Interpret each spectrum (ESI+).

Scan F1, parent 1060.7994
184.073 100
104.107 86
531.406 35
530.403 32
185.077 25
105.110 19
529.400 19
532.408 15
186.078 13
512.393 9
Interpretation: By mass alone: 104.107 C5H14NO+. Commonly read as 104.107 (choline), though other structures fit. RT 16.1 min.

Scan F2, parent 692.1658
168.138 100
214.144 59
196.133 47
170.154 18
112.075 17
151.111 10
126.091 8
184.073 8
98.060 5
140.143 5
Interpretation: By mass alone: 170.154 C10H20NO+, 168.138 C10H18NO+, 151.111 C10H15O+, 126.091 C7H12NO+, 112.075 C6H10NO+, 98.060 C5H8NO+. Candidate ion formulas, none certain: C27H34NO20+ (100% of fragment height). RT 16.1 min.

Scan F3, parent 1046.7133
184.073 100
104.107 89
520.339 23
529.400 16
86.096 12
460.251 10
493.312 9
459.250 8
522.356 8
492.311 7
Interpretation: By mass alone: 104.107 C5H14NO+, 86.096 C5H12N+. Commonly read as 104.107 (choline), though other structures fit. RT 16.1 min.

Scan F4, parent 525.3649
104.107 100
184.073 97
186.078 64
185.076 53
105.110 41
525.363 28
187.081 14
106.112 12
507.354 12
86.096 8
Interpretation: Neutral losses: H2O to 507.354. Candidate ion formulas, none certain: C27H49N4O6+ (67% of fragment height); C25H54N2O7P+ (67% of fragment height). If right, neutral C27H48N4O6, [M+H]+. If C27H49N4O6+: main product ions: 507.354 C27H47N4O5+, 185.076 C4H13N2O6+, 104.107 C5H14NO+, 86.096 C5H12N+. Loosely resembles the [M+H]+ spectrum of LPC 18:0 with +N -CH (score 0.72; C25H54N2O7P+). RT 16.1 min.

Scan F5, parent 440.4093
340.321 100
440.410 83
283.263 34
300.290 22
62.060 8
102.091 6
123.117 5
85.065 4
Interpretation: C27H54NO3+; most likely C27H53NO3 as [M+H]+. No structure assigned. RT 16.1 min.

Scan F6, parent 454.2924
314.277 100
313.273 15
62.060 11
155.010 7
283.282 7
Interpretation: Ion formula C21H45NO7P+; adduct and structure open. RT 16.1 min.

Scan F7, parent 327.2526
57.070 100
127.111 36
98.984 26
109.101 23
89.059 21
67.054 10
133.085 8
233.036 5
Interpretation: Candidate ion formulas, none certain: C19H35O4+ (77% of fragment height). If right, neutral C19H34O4, [M+H]+. If C19H35O4+: peaks explained: 127.111 C8H15O+, 109.101 C8H13+, 67.054 C5H7+, 57.070 C4H9+. RT 16.2 min.

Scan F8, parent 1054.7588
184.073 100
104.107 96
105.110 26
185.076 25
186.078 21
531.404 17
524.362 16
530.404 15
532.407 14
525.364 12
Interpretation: By mass alone: 104.107 C5H14NO+. Commonly read as 104.107 (choline), though other structures fit. RT 16.2 min.

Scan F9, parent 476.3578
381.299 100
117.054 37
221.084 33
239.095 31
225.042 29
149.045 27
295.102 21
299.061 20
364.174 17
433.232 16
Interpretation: Reads as siloxane background ion. Confidence 0.95. RT 16.2 min.

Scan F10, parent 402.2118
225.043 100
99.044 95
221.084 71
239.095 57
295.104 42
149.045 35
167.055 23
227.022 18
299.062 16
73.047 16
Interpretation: Reads as siloxane background ion. Confidence 0.95. RT 16.2 min.

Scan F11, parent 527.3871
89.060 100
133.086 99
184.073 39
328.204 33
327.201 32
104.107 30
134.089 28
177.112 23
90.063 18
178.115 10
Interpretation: By mass alone: 133.086 C6H13O3+, 104.107 C5H14NO+, 89.060 C4H9O2+. Commonly read as 133.086 (polyethylene glycol unit), 104.107 (choline), 89.060 (polyethylene glycol unit), though other structures fit. RT 16.2 min.

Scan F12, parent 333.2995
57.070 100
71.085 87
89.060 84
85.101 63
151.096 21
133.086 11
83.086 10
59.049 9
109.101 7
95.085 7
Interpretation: Tentatively 2-[2-(2-tridecoxyethoxy)ethoxy]ethanol, CCCCCCCCCCCCCOCCOCCOCCO or a related isomer (C19H40O4, [M+H]+). Likely class: Organooxygen compounds. Confidence 0.63. RT 16.2 min.
Possible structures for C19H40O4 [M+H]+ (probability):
- 2-[2-(2-tridecoxyethoxy)ethoxy]ethanol, CCCCCCCCCCCCCOCCOCCOCCO 63%
- 2-[2-[2-(11-methyldodecoxy)ethoxy]ethoxy]ethanol, CC(C)CCCCCCCCCCOCCOCCOCCO 4%
- other 33%
Fragment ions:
- 57.070 = C4H9+
- 59.049 = C3H7O+
- 71.085 = C5H11+
- 83.086 = C6H11+
- 85.101 = C6H13+
- 95.085 = C7H11+
- 109.101 = C8H13+
- 151.096 = C6H15O4+ (loss of C13H26)

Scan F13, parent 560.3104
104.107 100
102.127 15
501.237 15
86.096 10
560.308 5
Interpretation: Likely the lipid LPC 18:1 (C26H52NO7P, [M+K]+). Confidence 0.88. RT 16.2 min.
Fragment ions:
- 86.096 = C5H12N+
- 102.127 = C6H16N+
- 104.107 = C5H14NO+
- 501.237 = C23H43KO7P+ (loss of C3H9N)
- 560.308 = C26H52KNO7P+ (precursor)

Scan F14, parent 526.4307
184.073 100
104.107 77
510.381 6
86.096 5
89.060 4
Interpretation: By mass alone: 104.107 C5H14NO+, 86.096 C5H12N+. Commonly read as 104.107 (choline), though other structures fit. RT 16.2 min.

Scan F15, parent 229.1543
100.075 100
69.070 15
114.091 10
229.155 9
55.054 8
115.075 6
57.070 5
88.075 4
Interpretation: Best ion formula, uncertain: C11H21N2O3+. Confidence 0.81. RT 16.2 min.
Fragment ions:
- 55.054 = C4H7+ (loss of C7H14N2O3)
- 57.070 = C4H9+ (loss of C7H12N2O3)
- 69.070 = C5H9+ (loss of C6H12N2O3)
- 88.075 = C4H10NO+ (loss of C7H11NO2)
- 100.075 = C5H10NO+ (loss of C6H11NO2)
- 114.091 = C6H12NO+ (loss of C5H9NO2)
- 115.075 = C6H11O2+ (loss of C5H10N2O)
- 229.155 = C11H21N2O3+ (precursor)

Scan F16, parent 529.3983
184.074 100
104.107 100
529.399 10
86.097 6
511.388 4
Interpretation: By mass alone: 104.107 C5H14NO+, 86.097 C5H12N+. Commonly read as 104.107 (choline), though other structures fit. RT 16.2 min.

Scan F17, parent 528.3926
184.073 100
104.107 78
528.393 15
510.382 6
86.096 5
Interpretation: By mass alone: 104.107 C5H14NO+, 86.096 C5H12N+. Commonly read as 104.107 (choline), though other structures fit. Candidate ion formulas, none certain: C28H55N3O4P+ (86% of fragment height). RT 16.2 min.

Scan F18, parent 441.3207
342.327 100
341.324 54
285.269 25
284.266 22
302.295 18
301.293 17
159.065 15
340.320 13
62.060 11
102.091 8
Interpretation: Ion formula C25H45O6+; adduct and structure open. This scan alone may not settle the call. Some main peaks are unassigned, so the spectrum may be mixed. RT 16.2 min.

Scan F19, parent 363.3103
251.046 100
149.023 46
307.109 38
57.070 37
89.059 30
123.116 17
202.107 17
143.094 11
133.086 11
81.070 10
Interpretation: Best ion formula, uncertain: C20H43O5+. Some main peaks are unassigned, so the spectrum may be mixed. RT 16.2 min.

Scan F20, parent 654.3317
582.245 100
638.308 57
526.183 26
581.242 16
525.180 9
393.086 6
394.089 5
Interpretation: Best ion formula, uncertain: C33H54NO8P2+. RT 16.3 min.

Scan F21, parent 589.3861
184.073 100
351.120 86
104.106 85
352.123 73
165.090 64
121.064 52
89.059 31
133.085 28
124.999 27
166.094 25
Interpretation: By mass alone: 133.085 C6H13O3+, 121.064 C8H9O+, 104.106 C5H14NO+, 89.059 C4H9O2+. Commonly read as 133.085 (polyethylene glycol unit), 104.106 (choline), 89.059 (polyethylene glycol unit), though other structures fit. RT 16.3 min.

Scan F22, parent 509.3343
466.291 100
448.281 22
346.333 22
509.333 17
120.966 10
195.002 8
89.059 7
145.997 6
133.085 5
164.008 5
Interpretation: Best ion formula, uncertain: C24H50N2O7P+. This scan alone may not settle the call. Confidence 0.75. RT 16.3 min.
Possible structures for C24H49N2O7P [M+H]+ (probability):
- CCCCCCCCCCCCCCCC(=O)NC(COP(=O)([O-])OCC[N+](C)(C)C)C(=O)O 31%
- other 69%
Fragment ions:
- 346.333 = C23H42N2+•
- 448.281 = C22H43NO6P+ (loss of C2H7NO)
- 466.291 = C22H45NO7P+ (loss of C2H5N)
- 509.333 = C24H50N2O7P+ (precursor)

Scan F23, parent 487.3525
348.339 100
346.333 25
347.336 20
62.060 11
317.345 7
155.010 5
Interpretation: Neutral losses: C2H8NO4P to 346.333. By mass alone: 62.060 C2H8NO+. RT 16.3 min.

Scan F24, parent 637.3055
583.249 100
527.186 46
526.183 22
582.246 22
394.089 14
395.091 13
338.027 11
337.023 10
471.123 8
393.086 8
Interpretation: Best ion formula, uncertain: C37H43FN2NaO5+. This scan alone may not settle the call. RT 16.3 min.

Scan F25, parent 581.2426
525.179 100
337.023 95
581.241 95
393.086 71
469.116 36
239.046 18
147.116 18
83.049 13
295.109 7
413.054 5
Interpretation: Neutral losses: C4H8 to 525.179. By mass alone: 147.116 C11H15+, 83.049 C5H7O+. Candidate ion formulas, none certain: C29H43O8P2+ (100% of fragment height). RT 16.3 min.

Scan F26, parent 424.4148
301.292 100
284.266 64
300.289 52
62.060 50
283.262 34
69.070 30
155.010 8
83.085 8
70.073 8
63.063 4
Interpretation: C27H54NO2+; most likely C27H53NO2 as [M+H]+. No structure assigned. Likely class: Fatty Acyls. This scan alone may not settle the call. Confidence 0.88. RT 16.3 min.
Possible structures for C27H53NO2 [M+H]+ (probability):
- CCCCCCCCCCCCCCCC(=O)OCCN1C(C)(C)CCCC1(C)C (in silico) 16%
- other 84%
Fragment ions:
- 62.060 = C2H8NO+
- 69.070 = C5H9+
- 83.085 = C6H11+
- 283.262 = C18H35O2+ (loss of C9H19N)
- 300.289 = C18H38NO2+ (loss of C9H16)

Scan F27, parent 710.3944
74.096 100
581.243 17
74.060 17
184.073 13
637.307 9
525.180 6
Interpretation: By mass alone: 74.096 C4H12N+, 74.060 C3H8NO+. Candidate ion formulas, none certain: C33H60NO15+ (96% of fragment height). RT 16.3 min.

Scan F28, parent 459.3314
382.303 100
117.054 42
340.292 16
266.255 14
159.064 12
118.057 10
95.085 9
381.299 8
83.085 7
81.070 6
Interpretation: Best ion formula, uncertain: C25H47O7+. This ion alone may not settle the call. Some main peaks are unassigned, so the spectrum may be mixed. RT 16.3 min.

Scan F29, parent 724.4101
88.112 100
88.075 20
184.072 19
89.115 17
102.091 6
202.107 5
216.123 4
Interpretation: By mass alone: 102.091 C5H12NO+, 88.112 C5H14N+, 88.075 C4H10NO+. Candidate ion formulas, none certain: C34H62NO15+ (86% of fragment height). RT 16.3 min.

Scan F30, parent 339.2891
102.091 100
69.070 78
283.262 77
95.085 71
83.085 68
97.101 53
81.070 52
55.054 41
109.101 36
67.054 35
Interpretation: By mass alone: 109.101 C8H13+, 102.091 C5H12NO+, 97.101 C7H13+, 95.085 C7H11+, 83.085 C6H11+, 81.070 C6H9+, 69.070 C5H9+, 67.054 C5H7+, 55.054 C4H7+. RT 16.3 min.

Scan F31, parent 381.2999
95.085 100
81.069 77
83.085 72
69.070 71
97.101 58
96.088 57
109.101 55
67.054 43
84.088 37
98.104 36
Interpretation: Best ion formula, uncertain: C23H41O4+. RT 16.3 min.
Fragment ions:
- 67.054 = C5H7+
- 69.070 = C5H9+
- 81.069 = C6H9+
- 83.085 = C6H11+
- 95.085 = C7H11+
- 97.101 = C7H13+
- 109.101 = C8H13+

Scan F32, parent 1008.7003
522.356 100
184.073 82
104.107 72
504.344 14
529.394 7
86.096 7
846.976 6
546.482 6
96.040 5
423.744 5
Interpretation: Ion formula C48H104N3O14P2+; adduct and structure open. Likely class: Glycerophospholipids. This ion alone may not settle the call. Confidence 0.90. RT 16.3 min.
Fragment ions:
- 86.096 = C5H12N+
- 104.107 = C5H14NO+
- 184.073 = C5H15NO4P+

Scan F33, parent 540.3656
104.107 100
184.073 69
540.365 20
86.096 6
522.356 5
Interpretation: C26H55NO8P+; most likely C26H54NO8P as [M+H]+. No structure assigned. Likely class: Glycerophospholipids. Confidence 0.93. RT 16.3 min.
Fragment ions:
- 86.096 = C5H12N+
- 104.107 = C5H14NO+
- 184.073 = C5H15NO4P+
- 522.356 = C26H53NO7P+ (loss of H2O)
- 540.365 = C26H55NO8P+ (precursor)

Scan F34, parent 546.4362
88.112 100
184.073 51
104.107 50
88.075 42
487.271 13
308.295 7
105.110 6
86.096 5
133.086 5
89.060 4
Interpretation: By mass alone: 133.086 C6H13O3+, 104.107 C5H14NO+, 88.112 C5H14N+, 88.075 C4H10NO+, 86.096 C5H12N+. Commonly read as 104.107 (choline), though other structures fit. RT 16.3 min.

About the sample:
Source: Homo sapiens
MS platform: Orbitrap Eclipse
Material: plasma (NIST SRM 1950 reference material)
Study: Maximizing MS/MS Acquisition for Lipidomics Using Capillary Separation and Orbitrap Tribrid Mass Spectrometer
Tags: lipidomics, nanoLC, tribrid instrument
Accession: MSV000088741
